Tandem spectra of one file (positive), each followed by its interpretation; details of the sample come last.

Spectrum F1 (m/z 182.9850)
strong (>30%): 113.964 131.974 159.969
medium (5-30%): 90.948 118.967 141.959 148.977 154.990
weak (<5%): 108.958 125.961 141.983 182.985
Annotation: Reads as inorganic or metal-containing ion. Elutes at 355 s.

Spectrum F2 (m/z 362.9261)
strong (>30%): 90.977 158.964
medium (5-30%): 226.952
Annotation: Likely salt cluster ion: C5H5O10Na6+. Elutes at 361 s.

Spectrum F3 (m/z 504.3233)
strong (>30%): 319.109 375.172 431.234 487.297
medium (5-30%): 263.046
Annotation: Tentatively CC(C)(C)c1cc2c(c(C(C)(C)C)c1)OP(=O)(O)Oc1c(cc(C(C)(C)C)cc1C(C)(C)C)C2 (C29H43O4P, [M+NH4]+). Elutes at 363 s.
Peaks:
487.297: C29H44O4P+ (NH3 lost)
431.234: C25H36O4P+ (C4H11N lost)
375.172: C21H28O4P+
319.109: C17H20O4P+
263.046: C13H12O4P+
Ranked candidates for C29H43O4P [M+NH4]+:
CC(C)(C)c1cc2c(c(C(C)(C)C)c1)OP(=O)(O)Oc1c(cc(C(C)(C)C)cc1C(C)(C)C)C2 (0.63)
not listed (0.37)

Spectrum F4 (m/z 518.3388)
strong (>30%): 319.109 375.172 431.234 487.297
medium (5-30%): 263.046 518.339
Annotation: Precursor loses CH5N to 487.297. Candidate ion formulas, none certain: C30H49NO4P+ (100% of fragment height). Elutes at 365 s.

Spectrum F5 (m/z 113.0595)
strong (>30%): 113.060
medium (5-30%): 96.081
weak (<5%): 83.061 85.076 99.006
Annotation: Likely formula C6H8O2 ([M+H]+, ion C6H9O2+). Elutes at 366 s.

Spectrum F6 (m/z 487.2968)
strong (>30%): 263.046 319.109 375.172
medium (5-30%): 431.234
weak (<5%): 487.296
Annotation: Tentatively CC(C)(C)c1cc2c(c(C(C)(C)C)c1)OP(=O)(O)Oc1c(cc(C(C)(C)C)cc1C(C)(C)C)C2 (C29H43O4P, [M+H]+). Likely class: Organic phosphoric acids and derivatives. Elutes at 367 s.
Peaks:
487.296: C29H44O4P+ (precursor)
431.234: C25H36O4P+ (C4H8 lost)
375.172: C21H28O4P+
319.109: C17H20O4P+
263.046: C13H12O4P+
Ranked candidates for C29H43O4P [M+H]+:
CC(C)(C)c1cc2c(c(C(C)(C)C)c1)OP(=O)(O)Oc1c(cc(C(C)(C)C)cc1C(C)(C)C)C2 (0.54)
CC(C)(C)c1ccc2c(C(C)(C)C)c1Cc1c(C(C)(C)C)ccc(c1C(C)(C)C)OP(=O)(O)O2 (0.04)
COP1(=O)Oc2c(cc(C(C)(C)C)cc2C(C)(C)C)-c2cc(C(C)(C)C)cc(C(C)(C)C)c2O1 (0.04)
CC(C)(C)c1cc2c(c(C(C)(C)C)c1)Cc1c(cc(C(C)(C)C)cc1C(C)(C)C)OP(=O)(O)O2 (0.04)
not listed (0.34)

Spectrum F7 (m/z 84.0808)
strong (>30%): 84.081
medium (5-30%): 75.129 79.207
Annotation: Tentative composition C5H10N+. A better scan would help confirm this. Elutes at 369 s.

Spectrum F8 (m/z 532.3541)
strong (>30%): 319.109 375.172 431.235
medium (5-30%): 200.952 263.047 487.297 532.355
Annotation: Tentative composition C24H54NO9S+. A better scan would help confirm this. Elutes at 370 s.

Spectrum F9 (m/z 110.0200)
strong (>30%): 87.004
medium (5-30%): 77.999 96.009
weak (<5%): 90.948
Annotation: Likely magnesium adduct ion: MgC2H4N3O+. Elutes at 372 s.

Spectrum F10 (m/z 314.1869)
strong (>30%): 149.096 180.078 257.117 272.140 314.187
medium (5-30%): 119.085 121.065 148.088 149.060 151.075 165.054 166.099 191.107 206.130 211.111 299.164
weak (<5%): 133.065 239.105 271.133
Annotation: Precursor loses C3H6 to 272.140. Small ions: 119.085 C9H11+. Candidate ion formulas, none certain: C18H24N3O2+ (85% of fragment height). Elutes at 373 s.

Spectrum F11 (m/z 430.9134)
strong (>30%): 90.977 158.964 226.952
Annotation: Likely salt cluster ion: C6H6O12Na7+. Elutes at 378 s.

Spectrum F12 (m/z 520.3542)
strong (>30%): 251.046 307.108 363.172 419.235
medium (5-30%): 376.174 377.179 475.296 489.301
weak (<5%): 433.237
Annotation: Likely bis(2,4-ditert-butylphenyl) ethyl phosphate, CCOP(=O)(Oc1ccc(C(C)(C)C)cc1C(C)(C)C)Oc1ccc(C(C)(C)C)cc1C(C)(C)C (C30H47O4P, [M+NH4]+). Elutes at 380 s.
Peaks:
475.296: C28H44O4P+ (C2H7N lost)
419.235: C24H36O4P+
363.172: C20H28O4P+
307.108: C16H20O4P+
251.046: C12H12O4P+
Ranked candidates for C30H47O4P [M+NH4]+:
bis(2,4-ditert-butylphenyl) ethyl phosphate, CCOP(=O)(Oc1ccc(C(C)(C)C)cc1C(C)(C)C)Oc1ccc(C(C)(C)C)cc1C(C)(C)C (0.75)
not listed (0.25)

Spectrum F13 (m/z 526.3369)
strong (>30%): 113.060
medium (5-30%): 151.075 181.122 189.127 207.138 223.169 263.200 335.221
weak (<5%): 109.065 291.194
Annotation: Likely formula C28H44O8 ([M+NH4]+, ion C28H48NO8+). Elutes at 381 s.
Peaks:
335.221: C20H31O4+
263.200: C17H27O2+
223.169: C14H23O2+
207.138: C13H19O2+
189.127: C13H17O+
181.122: C11H17O2+
151.075: C9H11O2+
113.060: C6H9O2+
109.065: C7H9O+

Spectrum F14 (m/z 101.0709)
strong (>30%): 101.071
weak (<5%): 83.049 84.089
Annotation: Tentative composition C4H9N2O+. Elutes at 383 s.

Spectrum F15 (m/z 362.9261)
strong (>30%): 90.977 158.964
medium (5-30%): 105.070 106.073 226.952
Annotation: Reads as inorganic or metal-containing ion. Elutes at 385 s.

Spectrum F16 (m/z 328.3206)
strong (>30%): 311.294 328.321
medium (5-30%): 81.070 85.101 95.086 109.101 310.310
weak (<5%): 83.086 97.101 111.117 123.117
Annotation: Likely NAE 18:0, CCCCCCCCCCCCCCCCCC(=O)NCCO or a close isomer (C20H41NO2, [M+H]+). Likely class: Organonitrogen compounds. Elutes at 389 s.
Peaks:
328.321: C20H42NO2+ (precursor)
311.294: C20H39O2+ (NH3 lost)
310.310: C20H40NO+ (H2O lost)
123.117: C9H15+
109.101: C8H13+
97.101: C7H13+
95.086: C7H11+
85.101: C6H13+
83.086: C6H11+
81.070: C6H9+
Ranked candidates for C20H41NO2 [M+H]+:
NAE 18:0, CCCCCCCCCCCCCCCCCC(=O)NCCO (0.82)
not listed (0.18)

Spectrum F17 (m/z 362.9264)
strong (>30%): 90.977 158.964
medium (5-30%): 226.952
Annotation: Reads as inorganic or metal-containing ion. Elutes at 396 s.

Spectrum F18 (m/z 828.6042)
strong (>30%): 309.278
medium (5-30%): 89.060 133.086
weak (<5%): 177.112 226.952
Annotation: Tentatively CCCCCCCCC=CCCCCCCCC(=O)OCCOCCOCCOCCOCCOCCOCCOCCOCCOCCOCCOCCO or a related isomer (C42H82O14, [M+NH4]+). Elutes at 398 s.
Peaks:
309.278: C20H37O2+
133.086: C6H13O3+
89.060: C4H9O2+
Ranked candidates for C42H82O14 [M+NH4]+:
CCCCCCCCC=CCCCCCCCC(=O)OCCOCCOCCOCCOCCOCCOCCOCCOCCOCCOCCOCCO (0.67)
not listed (0.33)

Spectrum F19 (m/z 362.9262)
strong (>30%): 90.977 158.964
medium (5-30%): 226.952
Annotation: Reads as inorganic or metal-containing ion. Elutes at 402 s.

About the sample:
Source: Homo sapiens
MS platform: Q Exactive
Sample: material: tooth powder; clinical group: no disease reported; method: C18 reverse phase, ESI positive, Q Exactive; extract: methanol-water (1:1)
Data set: phase2 1000 teeth
